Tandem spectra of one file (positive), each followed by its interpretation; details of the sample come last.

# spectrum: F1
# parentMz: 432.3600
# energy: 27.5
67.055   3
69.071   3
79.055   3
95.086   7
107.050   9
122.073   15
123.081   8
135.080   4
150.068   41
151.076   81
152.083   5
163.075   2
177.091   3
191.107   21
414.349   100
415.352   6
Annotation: Neutral losses: H2O to 414.349. Low-mass fragments fit 123.081 C8H11O+, 107.050 C7H7O+, 95.086 C7H11+. Formula candidates: C24H51NO3P+ 0.19; C26H46N3O2+ 0.11. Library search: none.

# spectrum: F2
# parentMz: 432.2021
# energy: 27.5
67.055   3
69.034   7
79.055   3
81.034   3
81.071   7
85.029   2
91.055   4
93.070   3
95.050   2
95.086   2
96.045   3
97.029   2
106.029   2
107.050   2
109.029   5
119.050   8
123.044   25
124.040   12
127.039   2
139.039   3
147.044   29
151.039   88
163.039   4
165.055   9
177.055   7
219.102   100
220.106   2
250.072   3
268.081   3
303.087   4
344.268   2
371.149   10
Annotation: Tentative composition C23H30NO7+.
Annotated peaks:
  371.149 C21H23O6+ (C2H7NO lost)
  219.102 C13H15O3+
  177.055 C10H9O3+
  165.055 C9H9O3+
  151.039 C8H7O3+
  147.044 C9H7O2+
  123.044 C7H7O2+
  119.050 C8H7O+
  109.029 C6H5O2+
  81.071 C6H9+
  69.034 C4H5O+

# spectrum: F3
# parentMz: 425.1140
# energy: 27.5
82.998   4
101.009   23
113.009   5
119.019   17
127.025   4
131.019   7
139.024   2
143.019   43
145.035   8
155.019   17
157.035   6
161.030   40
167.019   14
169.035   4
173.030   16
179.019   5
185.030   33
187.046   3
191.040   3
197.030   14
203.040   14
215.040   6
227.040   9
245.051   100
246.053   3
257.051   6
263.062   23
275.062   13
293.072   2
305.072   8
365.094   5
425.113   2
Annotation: Neutral losses: C6H10O5 to 263.062, C6H12O6 to 245.051, C12H20O10 to 101.009. Formula candidates: C20H22N2NaO5S+ 0.10. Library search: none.

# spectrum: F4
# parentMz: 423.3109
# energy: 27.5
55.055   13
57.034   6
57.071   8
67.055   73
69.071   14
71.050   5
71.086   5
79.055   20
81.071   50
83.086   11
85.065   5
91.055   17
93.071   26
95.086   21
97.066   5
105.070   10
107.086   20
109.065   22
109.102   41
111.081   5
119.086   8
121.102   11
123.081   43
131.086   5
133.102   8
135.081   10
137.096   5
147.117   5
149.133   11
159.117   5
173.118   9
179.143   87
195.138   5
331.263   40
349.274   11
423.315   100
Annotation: Low-mass fragments fit 173.118 C9H17O3+, 159.117 C12H15+, 149.133 C11H17+, 147.117 C11H15+, 137.096 C9H13O+, 135.081 C9H11O+, 133.102 C10H13+, 131.086 C10H11+, 123.081 C8H11O+, 121.102 C9H13+, 119.086 C9H11+, 111.081 C7H11O+, 109.102 C8H13+, 109.065 C7H9O+, 107.086 C8H11+, 105.070 C8H9+, 95.086 C7H11+, 93.071 C7H9+, 91.055 C7H7+, 85.065 C5H9O+. Possible markers: 91.055 (benzyl or tropylium). Formula: undetermined. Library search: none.

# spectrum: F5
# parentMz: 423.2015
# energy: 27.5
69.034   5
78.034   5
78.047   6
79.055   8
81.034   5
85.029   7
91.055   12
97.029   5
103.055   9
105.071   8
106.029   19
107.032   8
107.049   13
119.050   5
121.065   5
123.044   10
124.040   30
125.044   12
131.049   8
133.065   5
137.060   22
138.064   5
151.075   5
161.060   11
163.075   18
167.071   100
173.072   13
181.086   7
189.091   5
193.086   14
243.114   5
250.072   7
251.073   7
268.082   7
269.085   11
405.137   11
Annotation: Tentatively 5,5'-Dimethoxysecoisolariciresinol, COc1cc(CC(CO)C(CO)Cc2cc(OC)c(O)c(OC)c2)cc(OC)c1O or a related isomer (C22H30O8, [M+H]+).
Annotated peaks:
  193.086 C11H13O3+
  189.091 C12H13O2+
  181.086 C10H13O3+
  167.071 C9H11O3+
  163.075 C10H11O2+
  161.060 C10H9O2+
  151.075 C9H11O2+
  137.060 C8H9O2+
  133.065 C9H9O+
  131.049 C9H7O+
  123.044 C7H7O2+
  121.065 C8H9O+
  119.050 C8H7O+
  107.049 C7H7O+
  105.071 C8H9+
  103.055 C8H7+
  97.029 C5H5O2+
  91.055 C7H7+
  85.029 C4H5O2+
  81.034 C5H5O+
  79.055 C6H7+
  69.034 C4H5O+
Structure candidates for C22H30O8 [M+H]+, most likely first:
  0.41 5,5'-Dimethoxysecoisolariciresinol, COc1cc(CC(CO)C(CO)Cc2cc(OC)c(O)c(OC)c2)cc(OC)c1O
  0.59 none of these

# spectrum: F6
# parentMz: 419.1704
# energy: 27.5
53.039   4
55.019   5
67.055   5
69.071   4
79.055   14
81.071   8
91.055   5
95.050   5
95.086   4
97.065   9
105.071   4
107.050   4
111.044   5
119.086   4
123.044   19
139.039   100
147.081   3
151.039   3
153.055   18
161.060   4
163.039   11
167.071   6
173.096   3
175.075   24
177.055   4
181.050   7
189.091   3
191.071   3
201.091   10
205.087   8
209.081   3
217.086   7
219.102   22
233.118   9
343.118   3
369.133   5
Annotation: Tentative composition C22H27O8+.
Annotated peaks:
  369.133 C21H21O6+ (CH6O2 lost)
  233.118 C14H17O3+
  219.102 C13H15O3+
  217.086 C13H13O3+
  205.087 C12H13O3+
  201.091 C13H13O2+
  181.050 C9H9O4+
  175.075 C11H11O2+
  167.071 C9H11O3+
  163.039 C9H7O3+
  161.060 C10H9O2+
  153.055 C8H9O3+
  139.039 C7H7O3+
  123.044 C7H7O2+
  111.044 C6H7O2+
  105.071 C8H9+
  97.065 C6H9O+
  95.050 C6H7O+
  91.055 C7H7+
  81.071 C6H9+
  79.055 C6H7+
  67.055 C5H7+
  55.019 C3H3O+
Structure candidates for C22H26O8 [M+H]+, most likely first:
  0.26 syringaresinol, COc1cc(C2OCC3C(c4cc(OC)c(O)c(OC)c4)OCC23)cc(OC)c1O
  0.74 none of these

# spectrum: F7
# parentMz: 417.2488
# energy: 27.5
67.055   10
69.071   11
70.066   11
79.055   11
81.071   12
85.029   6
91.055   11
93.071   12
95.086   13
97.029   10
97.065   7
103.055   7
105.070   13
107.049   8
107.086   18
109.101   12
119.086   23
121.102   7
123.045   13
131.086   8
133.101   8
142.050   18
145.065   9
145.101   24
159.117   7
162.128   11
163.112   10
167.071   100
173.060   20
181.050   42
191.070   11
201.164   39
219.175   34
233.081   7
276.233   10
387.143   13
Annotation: Low-mass fragments fit 163.112 C11H15O+, 162.128 C11H16N+, 159.117 C12H15+, 145.101 C11H13+, 142.050 C6H8NO3+, 133.101 C10H13+, 131.086 C10H11+, 123.045 C7H7O2+, 121.102 C9H13+, 119.086 C9H11+, 109.101 C8H13+, 107.086 C8H11+, 107.049 C7H7O+, 105.070 C8H9+, 103.055 C8H7+, 97.065 C6H9O+, 97.029 C5H5O2+, 95.086 C7H11+, 91.055 C7H7+, 85.029 C4H5O2+, 81.071 C6H9+, 79.055 C6H7+. Formula: undetermined. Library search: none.

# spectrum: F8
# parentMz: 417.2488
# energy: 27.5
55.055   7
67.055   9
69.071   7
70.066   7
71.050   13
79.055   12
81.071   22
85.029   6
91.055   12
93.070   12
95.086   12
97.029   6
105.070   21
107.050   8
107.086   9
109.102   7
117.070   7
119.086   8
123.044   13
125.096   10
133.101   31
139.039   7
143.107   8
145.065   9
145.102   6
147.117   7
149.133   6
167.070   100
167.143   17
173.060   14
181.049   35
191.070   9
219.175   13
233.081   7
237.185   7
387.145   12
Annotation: Likely formula C21H36O8 ([M+H]+, ion C21H37O8+).
Annotated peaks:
  237.185 C15H25O2+
  219.175 C15H23O+
  191.070 C11H11O3+
  181.049 C9H9O4+
  173.060 C11H9O2+
  167.143 C11H19O+
  167.070 C9H11O3+
  149.133 C11H17+
  147.117 C11H15+
  145.102 C11H13+
  145.065 C10H9O+
  143.107 C8H15O2+
  139.039 C7H7O3+
  133.101 C10H13+
  125.096 C8H13O+
  123.044 C7H7O2+
  119.086 C9H11+
  117.070 C9H9+
  109.102 C8H13+
  107.086 C8H11+
  107.050 C7H7O+
  105.070 C8H9+
  97.029 C5H5O2+
  95.086 C7H11+
  93.070 C7H9+
  91.055 C7H7+
  85.029 C4H5O2+
  81.071 C6H9+
  79.055 C6H7+
  71.050 C4H7O+
  69.071 C5H9+
  67.055 C5H7+
  55.055 C4H7+

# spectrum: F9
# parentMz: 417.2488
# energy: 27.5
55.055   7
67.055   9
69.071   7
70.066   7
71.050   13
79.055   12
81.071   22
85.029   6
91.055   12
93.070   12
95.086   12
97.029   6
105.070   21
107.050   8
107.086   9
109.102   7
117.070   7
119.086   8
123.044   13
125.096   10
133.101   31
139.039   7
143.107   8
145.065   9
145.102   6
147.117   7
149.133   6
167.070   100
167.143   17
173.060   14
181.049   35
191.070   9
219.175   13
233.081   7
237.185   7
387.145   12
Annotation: Likely formula C21H36O8 ([M+H]+, ion C21H37O8+).
Annotated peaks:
  237.185 C15H25O2+
  219.175 C15H23O+
  191.070 C11H11O3+
  181.049 C9H9O4+
  173.060 C11H9O2+
  167.143 C11H19O+
  167.070 C9H11O3+
  149.133 C11H17+
  147.117 C11H15+
  145.102 C11H13+
  145.065 C10H9O+
  143.107 C8H15O2+
  139.039 C7H7O3+
  133.101 C10H13+
  125.096 C8H13O+
  123.044 C7H7O2+
  119.086 C9H11+
  117.070 C9H9+
  109.102 C8H13+
  107.086 C8H11+
  107.050 C7H7O+
  105.070 C8H9+
  97.029 C5H5O2+
  95.086 C7H11+
  93.070 C7H9+
  91.055 C7H7+
  85.029 C4H5O2+
  81.071 C6H9+
  79.055 C6H7+
  71.050 C4H7O+
  69.071 C5H9+
  67.055 C5H7+
  55.055 C4H7+

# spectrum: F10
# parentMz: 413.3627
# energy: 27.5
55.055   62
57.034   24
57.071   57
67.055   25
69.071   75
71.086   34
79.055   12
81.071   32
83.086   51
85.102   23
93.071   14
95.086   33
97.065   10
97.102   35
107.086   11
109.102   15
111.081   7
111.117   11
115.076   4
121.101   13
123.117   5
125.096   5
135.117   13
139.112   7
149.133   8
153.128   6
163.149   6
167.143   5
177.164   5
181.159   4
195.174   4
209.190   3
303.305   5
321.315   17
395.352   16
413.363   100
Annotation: The ion is C25H49O4+.
Annotated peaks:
  413.363 C25H49O4+ (precursor)
  395.352 C25H47O3+ (H2O lost)
  321.315 C22H41O+ (C3H8O3 lost)
  303.305 C22H39+
  209.190 C14H25O+
  195.174 C13H23O+
  181.159 C12H21O+
  177.164 C13H21+
  167.143 C11H19O+
  163.149 C12H19+
  153.128 C10H17O+
  149.133 C11H17+
  139.112 C9H15O+
  135.117 C10H15+
  125.096 C8H13O+
  123.117 C9H15+
  121.101 C9H13+
  115.076 C6H11O2+
  111.117 C8H15+
  111.081 C7H11O+
  109.102 C8H13+
  107.086 C8H11+
  97.102 C7H13+
  97.065 C6H9O+
  95.086 C7H11+
  93.071 C7H9+
  85.102 C6H13+
  83.086 C6H11+
  81.071 C6H9+
  79.055 C6H7+
  71.086 C5H11+
  69.071 C5H9+
  67.055 C5H7+
  57.071 C4H9+
  57.034 C3H5O+
  55.055 C4H7+

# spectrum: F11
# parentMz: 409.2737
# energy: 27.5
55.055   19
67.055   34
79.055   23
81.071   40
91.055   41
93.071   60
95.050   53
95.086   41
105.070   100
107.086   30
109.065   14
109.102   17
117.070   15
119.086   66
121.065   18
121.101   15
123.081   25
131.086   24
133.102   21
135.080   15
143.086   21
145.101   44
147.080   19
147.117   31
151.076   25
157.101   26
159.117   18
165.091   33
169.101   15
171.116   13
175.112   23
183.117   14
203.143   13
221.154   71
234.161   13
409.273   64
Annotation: Likely formula C27H36O3 ([M+H]+, ion C27H37O3+).
Annotated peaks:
  409.273 C27H37O3+ (precursor)
  234.161 C15H22O2+•
  221.154 C14H21O2+
  203.143 C14H19O+
  183.117 C14H15+
  175.112 C12H15O+
  171.116 C13H15+
  169.101 C13H13+
  165.091 C10H13O2+
  159.117 C12H15+
  157.101 C12H13+
  151.076 C9H11O2+
  147.117 C11H15+
  147.080 C10H11O+
  145.101 C11H13+
  143.086 C11H11+
  135.080 C9H11O+
  133.102 C10H13+
  131.086 C10H11+
  123.081 C8H11O+
  121.101 C9H13+
  121.065 C8H9O+
  119.086 C9H11+
  117.070 C9H9+
  109.102 C8H13+
  109.065 C7H9O+
  107.086 C8H11+
  105.070 C8H9+
  95.086 C7H11+
  95.050 C6H7O+
  93.071 C7H9+
  91.055 C7H7+
  81.071 C6H9+
  79.055 C6H7+
  67.055 C5H7+
  55.055 C4H7+
Structure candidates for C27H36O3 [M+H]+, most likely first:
  0.23 Apo-10'-violaxanthal, CC(C=CC=O)=CC=CC=C(C)C=CC=C(C)C=CC12OC1(C)CC(O)CC2(C)C
  0.05 CC(C=CC=O)=CC=CC=C(C)C=CC=C(C)C1C=C2C(C)(C)CC(O)CC2(C)O1 (in silico)
  0.03 CC(=O)CCCC(C)(C)C(=O)C=CC(C)=CC=CC(C)=CC=CC=C(C)C=CC=O
  0.69 none of these

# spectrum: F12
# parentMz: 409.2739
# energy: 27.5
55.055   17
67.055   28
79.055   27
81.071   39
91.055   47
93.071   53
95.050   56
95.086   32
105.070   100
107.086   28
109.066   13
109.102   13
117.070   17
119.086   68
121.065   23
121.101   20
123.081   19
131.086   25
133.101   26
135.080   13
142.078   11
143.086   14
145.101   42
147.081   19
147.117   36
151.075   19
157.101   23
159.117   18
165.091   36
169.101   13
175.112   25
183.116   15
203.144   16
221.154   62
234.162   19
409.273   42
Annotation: Likely formula C27H36O3 ([M+H]+, ion C27H37O3+).
Annotated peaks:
  409.273 C27H37O3+ (precursor)
  234.162 C15H22O2+•
  221.154 C14H21O2+
  203.144 C14H19O+
  183.116 C14H15+
  175.112 C12H15O+
  169.101 C13H13+
  165.091 C10H13O2+
  159.117 C12H15+
  157.101 C12H13+
  151.075 C9H11O2+
  147.117 C11H15+
  147.081 C10H11O+
  145.101 C11H13+
  143.086 C11H11+
  142.078 C11H10+•
  135.080 C9H11O+
  133.101 C10H13+
  131.086 C10H11+
  123.081 C8H11O+
  121.101 C9H13+
  121.065 C8H9O+
  119.086 C9H11+
  117.070 C9H9+
  109.102 C8H13+
  109.066 C7H9O+
  107.086 C8H11+
  105.070 C8H9+
  95.086 C7H11+
  95.050 C6H7O+
  93.071 C7H9+
  91.055 C7H7+
  81.071 C6H9+
  79.055 C6H7+
  67.055 C5H7+
  55.055 C4H7+
Structure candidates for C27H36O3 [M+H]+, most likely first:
  0.23 Apo-10'-violaxanthal, CC(C=CC=O)=CC=CC=C(C)C=CC=C(C)C=CC12OC1(C)CC(O)CC2(C)C
  0.05 CC(C=CC=O)=CC=CC=C(C)C=CC=C(C)C1C=C2C(C)(C)CC(O)CC2(C)O1 (in silico)
  0.03 CC(=O)CCCC(C)(C)C(=O)C=CC(C)=CC=CC(C)=CC=CC=C(C)C=CC=O
  0.69 none of these

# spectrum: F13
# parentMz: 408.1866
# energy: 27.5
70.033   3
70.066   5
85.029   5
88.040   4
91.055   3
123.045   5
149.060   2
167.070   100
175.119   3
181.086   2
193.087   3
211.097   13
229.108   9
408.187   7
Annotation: Tentatively COc1cc(CC(O)CO)cc(OC)c1OC1OC(CO)C(O)C(O)C1O or a related isomer (C17H26O10, [M+NH4]+).
Annotated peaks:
  408.187 C17H30NO10+ (precursor)
  229.108 C11H17O5+
  211.097 C11H15O4+
  167.070 C9H11O3+
  123.045 C7H7O2+
  85.029 C4H5O2+
Structure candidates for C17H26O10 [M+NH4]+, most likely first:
  0.51 COc1cc(CC(O)CO)cc(OC)c1OC1OC(CO)C(O)C(O)C1O
  0.10 Todatriol glucoside, COc1cc(CC(O)COC2OC(CO)C(O)C(O)C2O)cc(O)c1OC
  0.06 COc1cc(CC(O)COC2OC(CO)C(O)C(O)C2O)cc(OC)c1O
  0.33 none of these

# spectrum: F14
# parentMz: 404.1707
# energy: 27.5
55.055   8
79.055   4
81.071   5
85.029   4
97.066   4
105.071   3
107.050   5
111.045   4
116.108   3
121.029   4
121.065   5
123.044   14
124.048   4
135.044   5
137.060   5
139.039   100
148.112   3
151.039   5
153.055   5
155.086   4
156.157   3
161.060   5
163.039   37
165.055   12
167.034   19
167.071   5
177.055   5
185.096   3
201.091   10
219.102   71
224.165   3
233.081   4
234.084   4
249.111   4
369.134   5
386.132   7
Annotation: Likely formula C21H22O7 ([M+NH4]+, ion C21H26NO7+).
Annotated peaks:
  369.134 C21H21O6+ (H2O + NH3 lost)
  233.081 C13H13O4+
  219.102 C13H15O3+
  201.091 C13H13O2+
  177.055 C10H9O3+
  167.071 C9H11O3+
  167.034 C8H7O4+
  165.055 C9H9O3+
  163.039 C9H7O3+
  161.060 C10H9O2+
  153.055 C8H9O3+
  151.039 C8H7O3+
  139.039 C7H7O3+
  137.060 C8H9O2+
  135.044 C8H7O2+
  123.044 C7H7O2+
  121.065 C8H9O+
  121.029 C7H5O2+
  111.045 C6H7O2+
  107.050 C7H7O+
  97.066 C6H9O+
  85.029 C4H5O2+
  81.071 C6H9+
  79.055 C6H7+
  55.055 C4H7+

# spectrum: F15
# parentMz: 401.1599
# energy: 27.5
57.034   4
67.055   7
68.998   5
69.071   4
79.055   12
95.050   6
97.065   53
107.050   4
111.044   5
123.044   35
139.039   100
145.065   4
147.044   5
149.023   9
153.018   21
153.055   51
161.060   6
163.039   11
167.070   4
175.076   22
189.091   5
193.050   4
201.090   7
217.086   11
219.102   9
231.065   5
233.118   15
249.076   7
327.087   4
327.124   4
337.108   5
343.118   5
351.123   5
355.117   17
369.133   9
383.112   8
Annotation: Likely formula C22H24O7 ([M+H]+, ion C22H25O7+).
Annotated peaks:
  369.133 C21H21O6+ (CH4O lost)
  355.117 C20H19O6+ (C2H6O lost)
  351.123 C21H19O5+ (CH6O2 lost)
  343.118 C19H19O6+ (C3H6O lost)
  337.108 C20H17O5+ (C2H8O2 lost)
  327.124 C19H19O5+ (C3H6O2 lost)
  249.076 C13H13O5+
  233.118 C14H17O3+
  231.065 C13H11O4+
  219.102 C13H15O3+
  217.086 C13H13O3+
  201.090 C13H13O2+
  189.091 C12H13O2+
  175.076 C11H11O2+
  163.039 C9H7O3+
  161.060 C10H9O2+
  153.055 C8H9O3+
  153.018 C7H5O4+
  149.023 C8H5O3+
  147.044 C9H7O2+
  139.039 C7H7O3+
  123.044 C7H7O2+
  111.044 C6H7O2+
  97.065 C6H9O+
  95.050 C6H7O+
  79.055 C6H7+
  69.071 C5H9+
  68.998 C3HO2+
  67.055 C5H7+

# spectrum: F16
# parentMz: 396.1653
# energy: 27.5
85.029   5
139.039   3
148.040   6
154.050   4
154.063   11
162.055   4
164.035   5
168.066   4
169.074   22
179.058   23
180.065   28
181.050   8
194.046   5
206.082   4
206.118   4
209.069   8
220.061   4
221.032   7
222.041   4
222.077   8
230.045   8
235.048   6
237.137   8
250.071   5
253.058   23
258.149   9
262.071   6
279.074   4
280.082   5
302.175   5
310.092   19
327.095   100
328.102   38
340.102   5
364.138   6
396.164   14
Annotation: Likely formula C19H25NO8 ([M+H]+, ion C19H26NO8+).
Annotated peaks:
  396.164 C19H26NO8+ (precursor)
  364.138 C18H22NO7+ (CH4O lost)
  340.102 C15H18NO8+ (C4H8 lost)
  328.102 C14H18NO8+ (C5H8 lost)
  327.095 C14H17NO8+•
  310.092 C14H16NO7+ (C5H10O lost)
  280.082 C13H14NO6+
  262.071 C13H12NO5+
  258.149 C16H20NO2+
  253.058 C11H11NO6+•
  250.071 C12H12NO5+
  222.077 C11H12NO4+
  220.061 C11H10NO4+
  206.118 C12H16NO2+
  194.046 C9H8NO4+
  181.050 C9H9O4+
  180.065 C9H10NO3+
  179.058 C9H9NO3+•
  169.074 C8H11NO3+•
  168.066 C8H10NO3+
  164.035 C8H6NO3+
  154.063 C8H10O3+•
  154.050 C7H8NO3+
  148.040 C8H6NO2+
  85.029 C4H5O2+

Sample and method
Study organism: Saraca dives
MS platform: Q Exactive
Study: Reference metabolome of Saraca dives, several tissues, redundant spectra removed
